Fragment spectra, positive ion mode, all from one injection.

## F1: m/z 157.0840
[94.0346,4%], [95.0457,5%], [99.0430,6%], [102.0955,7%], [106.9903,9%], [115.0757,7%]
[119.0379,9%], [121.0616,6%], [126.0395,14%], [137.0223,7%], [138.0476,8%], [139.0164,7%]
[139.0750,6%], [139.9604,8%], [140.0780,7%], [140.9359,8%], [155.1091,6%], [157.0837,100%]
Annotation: Ion formula probably C6H14NaO3+. This ion alone may not settle the call. It comes off at 1.1 min.

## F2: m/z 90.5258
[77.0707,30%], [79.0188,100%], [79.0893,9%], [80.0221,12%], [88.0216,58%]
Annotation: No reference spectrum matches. No formula scored well. It comes off at 0.8 min.

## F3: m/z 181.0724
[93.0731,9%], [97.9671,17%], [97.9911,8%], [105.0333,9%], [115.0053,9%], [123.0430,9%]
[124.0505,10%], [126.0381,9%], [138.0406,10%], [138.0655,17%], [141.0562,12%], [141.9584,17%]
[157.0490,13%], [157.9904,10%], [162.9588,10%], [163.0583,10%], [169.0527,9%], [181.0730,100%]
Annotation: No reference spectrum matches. No formula scored well. Losses from the precursor: HNCO to 138.0655. It comes off at 1.1 min.

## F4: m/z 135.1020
[88.9967,7%], [89.0611,68%] [C4H9O2+ loss of C2H6O], [90.0804,4%], [91.0131,5%], [94.0616,4%], [95.0127,5%]
[97.9931,4%], [107.0726,4%], [108.0913,6%], [113.0370,7%], [115.9989,6%], [116.0803,4%]
[116.9645,4%], [117.0925,23%] [C6H13O2+ loss of H2O], [132.0248,6%], [135.1021,100%] [C6H15O3+ precursor]
Annotation: [M+H]+ of C6H14O3, probably 2-(2-Ethoxyethoxy)ethanol, CCOCCOCCO. Likely class: Organooxygen compounds. This scan alone may not settle the call. (p = 0.75). It comes off at 1.4 min.
Ranked candidates for C6H14O3 [M+H]+: 0.75 2-(2-Ethoxyethoxy)ethanol, CCOCCOCCO; 0.25 none of these

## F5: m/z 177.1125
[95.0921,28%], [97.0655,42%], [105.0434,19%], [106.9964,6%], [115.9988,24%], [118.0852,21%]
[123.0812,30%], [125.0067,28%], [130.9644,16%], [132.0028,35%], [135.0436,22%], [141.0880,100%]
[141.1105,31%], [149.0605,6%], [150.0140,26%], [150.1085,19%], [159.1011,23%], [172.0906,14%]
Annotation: Ion formula probably C8H17O4+. Some main peaks are unassigned, so the spectrum may be mixed. It comes off at 1.2 min.

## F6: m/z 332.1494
[105.0325,8%] [C7H5O+], [133.0893,8%], [134.0129,5%], [149.0603,100%] [C9H9O2+], [149.0886,8%], [150.0632,16%]
[170.0365,6%], [176.9947,5%], [192.0729,6%], [197.0145,5%], [219.0119,6%], [225.1240,5%]
[229.0067,5%], [256.9047,4%], [290.0579,5%], [294.0741,4%], [307.0960,5%], [315.1216,4%] [C18H19O5+ loss of NH3]
Annotation: Ion formula probably C18H22NO5+. (p = 0.59). It comes off at 0.9 min.

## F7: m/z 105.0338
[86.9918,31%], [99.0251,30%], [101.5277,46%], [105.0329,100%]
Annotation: Ion formula probably C7H5O+. This scan alone may not settle the call. Some main peaks are unassigned, so the spectrum may be mixed. It comes off at 1.2 min.

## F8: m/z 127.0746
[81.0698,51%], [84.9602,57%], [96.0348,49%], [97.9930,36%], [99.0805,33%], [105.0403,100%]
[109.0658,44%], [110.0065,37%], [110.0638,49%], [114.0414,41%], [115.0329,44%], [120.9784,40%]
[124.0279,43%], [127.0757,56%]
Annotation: Ion formula probably C7H11O2+. This scan alone may not settle the call. Some main peaks are unassigned, so the spectrum may be mixed. It comes off at 1.0 min.

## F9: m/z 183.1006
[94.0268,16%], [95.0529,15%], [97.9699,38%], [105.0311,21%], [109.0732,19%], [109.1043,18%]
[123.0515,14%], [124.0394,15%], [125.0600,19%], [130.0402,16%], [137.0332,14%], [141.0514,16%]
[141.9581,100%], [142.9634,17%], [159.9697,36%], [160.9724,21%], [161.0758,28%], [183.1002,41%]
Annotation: Ion formula probably C10H15O3+. The call may need more than this one scan. Some main peaks are unassigned, so the spectrum may be mixed. It comes off at 1.0 min.

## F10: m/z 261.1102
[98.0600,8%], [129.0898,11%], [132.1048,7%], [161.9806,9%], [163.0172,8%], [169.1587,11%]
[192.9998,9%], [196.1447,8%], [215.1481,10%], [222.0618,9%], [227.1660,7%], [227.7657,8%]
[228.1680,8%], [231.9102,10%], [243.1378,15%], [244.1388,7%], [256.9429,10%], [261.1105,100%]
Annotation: Ion formula probably C13H18NaO4+. This ion alone may not settle the call. It comes off at 0.9 min.

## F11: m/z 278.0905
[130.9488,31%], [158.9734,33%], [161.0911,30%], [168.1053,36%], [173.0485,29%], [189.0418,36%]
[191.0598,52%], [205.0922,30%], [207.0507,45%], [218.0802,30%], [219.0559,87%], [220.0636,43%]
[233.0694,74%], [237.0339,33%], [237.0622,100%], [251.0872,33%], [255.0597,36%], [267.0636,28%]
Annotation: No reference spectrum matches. No formula scored well. Losses from the precursor: CH3NO to 233.0694. Small ions: 161.0911 C6H13N2O3+. It comes off at 1.1 min.

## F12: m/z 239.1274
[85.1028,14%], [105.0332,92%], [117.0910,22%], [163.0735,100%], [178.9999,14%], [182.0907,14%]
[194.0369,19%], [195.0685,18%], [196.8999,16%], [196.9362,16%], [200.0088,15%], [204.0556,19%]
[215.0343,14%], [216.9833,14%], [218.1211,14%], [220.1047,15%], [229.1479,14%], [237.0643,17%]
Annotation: Ion formula probably C13H19O4+. Some main peaks are unassigned, so the spectrum may be mixed. It comes off at 1.1 min.

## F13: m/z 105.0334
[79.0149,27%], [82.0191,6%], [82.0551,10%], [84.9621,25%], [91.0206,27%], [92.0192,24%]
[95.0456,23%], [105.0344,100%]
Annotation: Ion formula probably C7H5O+. This scan alone may not settle the call. It comes off at 1.0 min.

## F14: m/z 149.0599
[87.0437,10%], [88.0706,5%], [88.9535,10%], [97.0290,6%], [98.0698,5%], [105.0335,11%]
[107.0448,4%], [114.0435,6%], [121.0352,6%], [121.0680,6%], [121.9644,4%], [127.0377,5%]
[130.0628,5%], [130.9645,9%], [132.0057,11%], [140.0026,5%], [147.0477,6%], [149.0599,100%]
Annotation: Ion formula probably C9H9O2+. It comes off at 1.0 min.

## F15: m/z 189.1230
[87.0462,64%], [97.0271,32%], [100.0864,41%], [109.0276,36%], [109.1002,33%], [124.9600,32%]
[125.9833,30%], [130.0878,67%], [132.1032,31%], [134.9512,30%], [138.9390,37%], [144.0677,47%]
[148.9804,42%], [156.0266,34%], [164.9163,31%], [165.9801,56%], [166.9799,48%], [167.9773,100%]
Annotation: Ion formula probably C8H17N2O3+. This scan alone may not settle the call. Some main peaks are unassigned, so the spectrum may be mixed. It comes off at 1.0 min.

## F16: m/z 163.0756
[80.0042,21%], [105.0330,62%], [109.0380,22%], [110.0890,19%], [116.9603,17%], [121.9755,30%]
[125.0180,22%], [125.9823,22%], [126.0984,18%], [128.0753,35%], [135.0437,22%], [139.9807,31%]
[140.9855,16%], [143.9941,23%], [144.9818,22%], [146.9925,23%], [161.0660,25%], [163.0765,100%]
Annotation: Ion formula probably C10H11O2+. Possibly formed in the source. Some main peaks are unassigned, so the spectrum may be mixed. It comes off at 0.8 min.

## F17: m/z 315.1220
[105.0323,19%] [C7H5O+], [106.0366,16%], [110.0368,4%], [148.9223,4%], [149.0603,100%] [C9H9O2+], [150.0634,17%]
[157.0864,4%] [C8H13O3+], [165.0467,5%], [188.0683,5%], [193.9734,5%], [202.1291,4%], [205.9887,5%]
[224.0098,5%], [235.0728,4%], [258.9835,6%], [264.1055,4%], [265.1501,4%], [286.0627,4%]
Annotation: [M+H]+ of C18H18O5; a weak lead is Diethylene glycol dibenzoate, O=C(OCCOCCOC(=O)c1ccccc1)c1ccccc1 or something close to it. (p = 0.57). It comes off at 1.4 min.
Ranked candidates for C18H18O5 [M+H]+: 0.46 Diethylene glycol dibenzoate, O=C(OCCOCCOC(=O)c1ccccc1)c1ccccc1; 0.54 none of these

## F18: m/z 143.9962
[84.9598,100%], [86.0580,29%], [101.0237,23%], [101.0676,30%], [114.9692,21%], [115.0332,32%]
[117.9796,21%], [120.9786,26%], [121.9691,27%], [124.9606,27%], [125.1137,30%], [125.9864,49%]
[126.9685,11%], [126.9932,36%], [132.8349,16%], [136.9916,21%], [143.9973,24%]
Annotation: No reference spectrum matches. No formula scored well. Losses from the precursor: NH3 to 126.9685, H2O to 125.9864. It comes off at 0.8 min.

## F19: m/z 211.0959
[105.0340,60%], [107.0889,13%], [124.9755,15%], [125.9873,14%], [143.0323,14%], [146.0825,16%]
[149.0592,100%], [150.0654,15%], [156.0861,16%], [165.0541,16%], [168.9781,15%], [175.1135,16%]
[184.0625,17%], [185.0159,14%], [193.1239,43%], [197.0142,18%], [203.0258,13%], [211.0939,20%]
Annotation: The ion is C11H15O4+. This scan alone may not settle the call. Some main peaks are unassigned, so the spectrum may be mixed. It comes off at 1.0 min.

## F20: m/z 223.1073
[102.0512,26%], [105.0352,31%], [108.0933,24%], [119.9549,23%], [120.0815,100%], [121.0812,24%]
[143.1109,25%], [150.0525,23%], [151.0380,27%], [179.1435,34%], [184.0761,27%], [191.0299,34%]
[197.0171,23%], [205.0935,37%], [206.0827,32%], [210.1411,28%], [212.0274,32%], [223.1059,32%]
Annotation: Ion formula probably C11H15N2O3+. This scan alone may not settle the call. Some main peaks are unassigned, so the spectrum may be mixed. It comes off at 1.0 min.

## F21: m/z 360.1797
[105.0346,41%] [C7H5O+], [147.0732,10%], [148.0572,10%], [149.0580,7%], [155.0767,8%], [163.0759,100%] [C10H11O2+]
[164.0802,26%], [169.0189,8%], [173.1014,8%], [179.0716,7%] [C10H11O3+], [192.1112,8%], [231.0901,7%]
[237.0091,10%], [237.0795,10%], [242.1885,7%], [243.0122,7%], [257.1594,7%], [319.0558,7%]
Annotation: Ion formula probably C20H26NO5+. This scan alone may not settle the call. (p = 0.85). It comes off at 1.0 min.

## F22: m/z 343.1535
[105.0337,14%] [C7H5O+], [106.0443,5%], [135.0806,5%] [C9H11O+], [154.9804,5%], [155.0843,3%], [158.0772,5%]
[163.0751,100%] [C10H11O2+], [163.1024,6%], [164.0797,11%], [170.1246,4%], [197.1037,5%], [235.0087,4%]
[236.9971,4%], [239.0707,7%] [C15H11O3+], [260.0435,4%], [261.0255,3%], [292.0829,4%], [311.0667,4%]
Annotation: [M+H]+ of C20H22O5; best candidate, uncertain: Di(propylene glycol) dibenzoate, CC(COCC(C)OC(=O)c1ccccc1)OC(=O)c1ccccc1. (p = 0.54). It comes off at 0.9 min.
Ranked candidates for C20H22O5 [M+H]+: 0.54 Di(propylene glycol) dibenzoate, CC(COCC(C)OC(=O)c1ccccc1)OC(=O)c1ccccc1; 0.06 2-(2-benzoyloxypropoxy)propyl benzoate, CC(COC(=O)c1ccccc1)OCC(C)OC(=O)c1ccccc1; 0.40 none of these

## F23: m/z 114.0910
[82.0155,8%], [84.0810,6%] [C5H10N+ loss of CH2O], [85.0611,4%], [96.0816,14%] [C6H10N+ loss of H2O], [97.0645,10%] [C6H9O+ loss of NH3], [112.0964,6%]
[114.0908,100%] [C6H12NO+ precursor]
Annotation: Likely formula C6H11NO ([M+H]+, ion C6H12NO+). (p = 0.72). It comes off at 1.2 min.

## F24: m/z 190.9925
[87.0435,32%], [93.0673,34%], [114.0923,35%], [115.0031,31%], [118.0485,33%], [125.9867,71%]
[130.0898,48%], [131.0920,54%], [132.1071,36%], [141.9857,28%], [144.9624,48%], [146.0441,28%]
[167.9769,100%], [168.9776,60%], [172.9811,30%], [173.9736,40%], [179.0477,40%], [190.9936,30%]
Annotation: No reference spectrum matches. No formula scored well. Losses from the precursor: H2O to 172.9811. It comes off at 1.0 min.

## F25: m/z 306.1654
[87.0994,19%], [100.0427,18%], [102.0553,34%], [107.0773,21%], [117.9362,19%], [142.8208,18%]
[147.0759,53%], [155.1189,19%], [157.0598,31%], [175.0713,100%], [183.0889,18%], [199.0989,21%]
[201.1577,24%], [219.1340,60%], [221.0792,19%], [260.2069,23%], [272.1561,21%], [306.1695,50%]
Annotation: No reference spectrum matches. Ranked ion formulas (unconfirmed): C12H24N3O6+, score 0.13. Small ions: 102.0553 C4H8NO2+. It comes off at 1.0 min.

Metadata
Organism: Homo sapiens
Instrument: maXis (Bruker Daltonics maXis series)
Preparation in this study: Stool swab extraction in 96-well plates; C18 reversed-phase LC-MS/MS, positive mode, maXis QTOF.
This injection: material: human stool
Title: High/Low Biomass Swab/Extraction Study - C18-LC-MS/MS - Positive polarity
Tags: HighBiomass, LowBiomass
